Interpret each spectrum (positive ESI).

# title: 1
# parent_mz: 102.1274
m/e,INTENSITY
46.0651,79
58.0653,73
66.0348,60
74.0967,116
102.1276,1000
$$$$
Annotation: C6H16N+; most likely C6H15N as [M+H]+. No structure assigned. Retention time: 17.0 min. Collision energy 50.
Chance of each structure for C6H15N [M+H]+: Triethylamine, CCN(CC)CC (30%) | hexylamine, CCCCCCN (10%) | none of these (60%)
Peak formulas, by exact mass: 46.0651 = C2H8N+ (loss of C4H8) | 58.0653 = C3H8N+ (loss of C3H8) | 74.0967 = C4H12N+ (loss of C2H4) | 102.1276 = C6H16N+ precursor

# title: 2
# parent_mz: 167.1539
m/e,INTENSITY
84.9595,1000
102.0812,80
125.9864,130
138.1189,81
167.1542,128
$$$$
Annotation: Composition C10H19N2+; not identified further. This ion alone may not settle the call. Much of the strong signal is not assigned to this ion. The spectrum may be mixed. Retention time: 17.0 min. Collision energy 50.

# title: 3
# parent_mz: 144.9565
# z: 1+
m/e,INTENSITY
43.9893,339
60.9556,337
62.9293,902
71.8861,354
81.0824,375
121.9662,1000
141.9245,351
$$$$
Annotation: Likely inorganic or metal-containing ion. Retention time: 17.0 min. Collision energy 50.

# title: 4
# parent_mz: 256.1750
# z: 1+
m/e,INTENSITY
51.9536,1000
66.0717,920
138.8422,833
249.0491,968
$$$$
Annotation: Composition C10H26NO6+; not identified further. This ion alone may not settle the call. Much of the strong signal is not assigned to this ion. Retention time: 17.0 min. Collision energy 50.

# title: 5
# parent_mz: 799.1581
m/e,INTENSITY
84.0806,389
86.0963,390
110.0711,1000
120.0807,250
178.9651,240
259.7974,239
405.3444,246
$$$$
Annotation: Unassigned. The spectrum may be mixed. Retention time: 17.0 min. Collision energy 50.

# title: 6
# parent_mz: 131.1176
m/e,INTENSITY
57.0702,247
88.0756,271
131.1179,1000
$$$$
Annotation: C6H15N2O+; most likely C6H14N2O as [M+H]+. No structure assigned. Retention time: 17.0 min. Collision energy 50.
Peak formulas, by exact mass: 57.0702 = C4H9+ (loss of C2H6N2O) | 88.0756 = C4H10NO+ (loss of C2H5N) | 131.1179 = C6H15N2O+ precursor

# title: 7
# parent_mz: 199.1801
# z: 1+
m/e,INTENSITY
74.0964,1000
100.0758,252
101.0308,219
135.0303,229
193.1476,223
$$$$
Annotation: C11H23N2O+; most likely C11H22N2O as [M+H]+. No structure assigned. Retention time: 17.0 min. Collision energy 50.
Chance of each structure for C11H22N2O [M+H]+: 3-cyclohexyl-1,1-diethylurea, CCN(CC)C(=O)NC1CCCCC1 (26%) | none of these (74%)
Peak formulas, by exact mass: 74.0964 = C4H12N+ | 100.0758 = C5H10NO+ (loss of C6H13N)

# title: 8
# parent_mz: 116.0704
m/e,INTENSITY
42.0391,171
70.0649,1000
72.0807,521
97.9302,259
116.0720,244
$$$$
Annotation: C5H10NO2+; most likely C5H9NO2 as [M+H]+. No structure assigned. The spectrum may be mixed. Retention time: 17.1 min. Collision energy 50.
Chance of each structure for C5H9NO2 [M+H]+: Proline, O=C(O)C1CCCN1 (26%) | 3-amino-4,4-dimethyloxetan-2-one, CC1(C)OC(=O)C1N (4%) | none of these (70%)
Peak formulas, by exact mass: 70.0649 = C4H8N+ (loss of CH2O2) | 72.0807 = C4H10N+ (loss of CO2)

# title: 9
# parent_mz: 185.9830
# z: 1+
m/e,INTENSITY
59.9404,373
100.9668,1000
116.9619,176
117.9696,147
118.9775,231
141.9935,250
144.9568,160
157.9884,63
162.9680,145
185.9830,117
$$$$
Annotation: Likely inorganic or metal-containing ion. Retention time: 17.1 min. Collision energy 50.

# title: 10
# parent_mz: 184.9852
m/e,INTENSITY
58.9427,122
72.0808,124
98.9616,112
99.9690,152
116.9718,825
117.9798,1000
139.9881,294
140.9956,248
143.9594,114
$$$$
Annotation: Likely inorganic or metal-containing ion. Retention time: 17.1 min. Collision energy 50.

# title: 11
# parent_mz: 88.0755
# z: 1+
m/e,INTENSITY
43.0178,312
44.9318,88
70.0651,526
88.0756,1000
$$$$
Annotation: C4H10NO+; most likely C4H9NO as [M+H]+. No structure assigned. Retention time: 17.1 min. Collision energy 50.
Chance of each structure for C4H9NO [M+H]+: 2-(1-Aziridinyl)ethanol, OCCN1CC1 (13%) | 3-aminobut-3-en-2-ol, C=C(N)C(C)O (6%) | (1-methylaziridin-2-yl)methanol, CN1CC1CO (4%) | none of these (77%)
Peak formulas, by exact mass: 43.0178 = C2H3O+ (loss of C2H7N) | 70.0651 = C4H8N+ (loss of H2O) | 88.0756 = C4H10NO+ precursor

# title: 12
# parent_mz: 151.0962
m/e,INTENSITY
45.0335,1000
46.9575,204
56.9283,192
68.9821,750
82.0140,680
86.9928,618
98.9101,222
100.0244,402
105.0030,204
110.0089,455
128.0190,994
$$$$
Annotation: Likely Triethylene glycol, OCCOCCOCCO (C6H14O4, [M+H]+). Much of the strong signal is not assigned to this ion. The spectrum may be mixed. Retention time: 17.1 min. Collision energy 50.

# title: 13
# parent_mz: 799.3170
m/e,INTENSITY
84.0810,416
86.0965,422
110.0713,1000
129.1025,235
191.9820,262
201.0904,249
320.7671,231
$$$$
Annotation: Unassigned. The spectrum may be mixed. Retention time: 17.1 min. Collision energy 50.

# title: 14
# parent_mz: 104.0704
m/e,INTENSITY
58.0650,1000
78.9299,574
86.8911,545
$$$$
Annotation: C4H10NO2+; most likely C4H9NO2 as [M+H]+. No structure assigned. Retention time: 17.1 min. Collision energy 50.

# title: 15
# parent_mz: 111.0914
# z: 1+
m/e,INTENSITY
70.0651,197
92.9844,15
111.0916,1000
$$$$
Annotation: Composition C6H11N2+; not identified further. A better scan would help confirm this. Retention time: 17.1 min. Collision energy 50.
Peak formulas, by exact mass: 70.0651 = C4H8N+ (loss of C2H3N) | 111.0916 = C6H11N2+ precursor

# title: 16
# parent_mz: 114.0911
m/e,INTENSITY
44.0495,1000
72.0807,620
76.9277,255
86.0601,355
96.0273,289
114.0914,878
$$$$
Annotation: C6H12NO+; most likely C6H11NO as [M+H]+. No structure assigned. The spectrum may be mixed. Retention time: 17.1 min. Collision energy 50.
Chance of each structure: N-acetylpyrrolidine, CC(=O)N1CCCC1 as [M+H]+ (7%) | N-ethyl-N-(2-hydroxyethyl)acetamide, CCN(CCO)C(C)=O as [M+H-H2O]+ (in silico) (7%) | 1-(2,3-dimethylaziridin-1-yl)ethanone, CC(=O)N1C(C)C1C as [M+H]+ (6%) | none of these (80%)
Peak formulas, by exact mass: 44.0495 = C2H6N+ (loss of C4H6O) | 72.0807 = C4H10N+ (loss of C2H2O) | 86.0601 = C4H8NO+ (loss of C2H4) | 114.0914 = C6H12NO+ precursor

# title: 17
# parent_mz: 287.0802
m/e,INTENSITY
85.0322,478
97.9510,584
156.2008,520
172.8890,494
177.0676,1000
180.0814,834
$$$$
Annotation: Tentative composition C9H21O6P2+. A better scan would help confirm this. Retention time: 17.1 min. Collision energy 50.

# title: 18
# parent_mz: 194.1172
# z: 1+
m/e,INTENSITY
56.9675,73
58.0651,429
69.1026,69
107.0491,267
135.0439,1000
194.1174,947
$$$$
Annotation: Precursor loses C3H9N to 135.0439. Retention time: 17.1 min. Collision energy 50.

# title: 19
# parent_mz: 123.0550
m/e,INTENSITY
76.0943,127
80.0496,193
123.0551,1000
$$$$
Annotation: C6H7N2O+; most likely C6H6N2O as [M+H]+. No structure assigned. A better scan would help confirm this. Retention time: 17.1 min. Collision energy 50.
Chance of each structure for C6H6N2O [M+H]+: Nicotinamide, NC(=O)c1cccnc1 (45%) | Isonicotinamide, NC(=O)c1ccncc1 (9%) | none of these (46%)
Peak formulas, by exact mass: 80.0496 = C5H6N+ (loss of HNCO) | 123.0551 = C6H7N2O+ precursor

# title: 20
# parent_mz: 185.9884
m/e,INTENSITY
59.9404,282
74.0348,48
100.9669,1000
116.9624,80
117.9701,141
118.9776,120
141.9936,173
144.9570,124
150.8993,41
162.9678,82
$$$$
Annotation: Likely inorganic or metal-containing ion. The spectrum may be mixed. Retention time: 17.1 min. Collision energy 50.

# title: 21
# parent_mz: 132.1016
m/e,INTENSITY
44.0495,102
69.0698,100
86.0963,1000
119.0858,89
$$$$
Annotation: Likely Leucine, CC(C)CC(N)C(=O)O or a close isomer (C6H13NO2, [M+H]+). Retention time: 17.1 min. Collision energy 50.
Chance of each structure for C6H13NO2 [M+H]+: Leucine, CC(C)CC(N)C(=O)O (82%) | none of these (18%)
Peak formulas, by exact mass: 44.0495 = C2H6N+ (loss of C4H8O2) | 69.0698 = C5H9+ (loss of CH5NO2) | 86.0963 = C5H12N+ (loss of CH2O2)

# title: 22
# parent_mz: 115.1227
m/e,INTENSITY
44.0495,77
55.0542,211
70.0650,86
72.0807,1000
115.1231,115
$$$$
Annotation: C6H15N2+; most likely C6H14N2 as [M+H]+. No structure assigned. Retention time: 17.1 min. Collision energy 50.
Chance of each structure for C6H14N2 [M+H]+: 2,4,5-trimethylimidazolidine, CC1NC(C)C(C)N1 (5%) | 2-methyl-1,3-diazepane, CC1NCCCCN1 (4%) | N'-ethenylbutane-1,4-diamine, C=CNCCCCN (4%) | 2-(aziridin-1-yl)-2-methylpropan-1-amine, CC(C)(CN)N1CC1 (3%) | none of these (84%)
Peak formulas, by exact mass: 44.0495 = C2H6N+ (loss of C4H9N) | 55.0542 = C4H7+ (loss of C2H8N2) | 70.0650 = C4H8N+ (loss of C2H7N) | 72.0807 = C4H10N+ (loss of C2H5N) | 115.1231 = C6H15N2+ precursor

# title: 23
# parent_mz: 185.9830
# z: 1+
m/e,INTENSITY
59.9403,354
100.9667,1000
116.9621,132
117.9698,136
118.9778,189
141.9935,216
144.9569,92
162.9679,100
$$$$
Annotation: Likely inorganic or metal-containing ion. Retention time: 17.1 min. Collision energy 50.

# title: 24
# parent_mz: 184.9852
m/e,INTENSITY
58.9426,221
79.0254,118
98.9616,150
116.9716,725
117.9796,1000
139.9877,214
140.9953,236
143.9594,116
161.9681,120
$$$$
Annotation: Likely inorganic or metal-containing ion. Retention time: 17.1 min. Collision energy 50.

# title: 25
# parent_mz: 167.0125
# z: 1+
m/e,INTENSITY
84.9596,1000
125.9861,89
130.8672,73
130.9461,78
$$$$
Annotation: Likely inorganic or metal-containing ion. Retention time: 17.1 min. Collision energy 50.

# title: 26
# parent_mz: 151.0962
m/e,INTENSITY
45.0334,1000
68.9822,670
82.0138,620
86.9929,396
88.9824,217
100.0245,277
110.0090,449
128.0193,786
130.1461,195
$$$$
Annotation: Likely Triethylene glycol, OCCOCCOCCO (C6H14O4, [M+H]+). Much of the strong signal is not assigned to this ion. The spectrum may be mixed. Retention time: 17.1 min. Collision energy 50.

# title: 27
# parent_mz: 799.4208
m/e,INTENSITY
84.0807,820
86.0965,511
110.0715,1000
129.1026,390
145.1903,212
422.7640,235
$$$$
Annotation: No confident match or formula. The spectrum may be mixed. Retention time: 17.1 min. Collision energy 50.

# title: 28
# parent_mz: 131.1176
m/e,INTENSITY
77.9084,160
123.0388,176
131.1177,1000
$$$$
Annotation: Composition C6H15N2O+; not identified further. A better scan would help confirm this. Retention time: 17.1 min. Collision energy 50.

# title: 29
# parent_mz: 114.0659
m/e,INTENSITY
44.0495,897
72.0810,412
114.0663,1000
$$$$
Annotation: C4H8N3O+; most likely C4H7N3O as [M+H]+. No structure assigned. A better scan would help confirm this. The spectrum may be mixed. Retention time: 17.2 min. Collision energy 50.
Chance of each structure for C4H7N3O [M+H]+: Creatinine, CN1CC(=O)NC1=N (23%) | none of these (77%)
Peak formulas, by exact mass: 44.0495 = C2H6N+ (loss of C2H2N2O) | 114.0663 = C4H8N3O+ precursor

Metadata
MS platform: Thermo Orbitrap Exploris 240
Sample: run type: blank
Study: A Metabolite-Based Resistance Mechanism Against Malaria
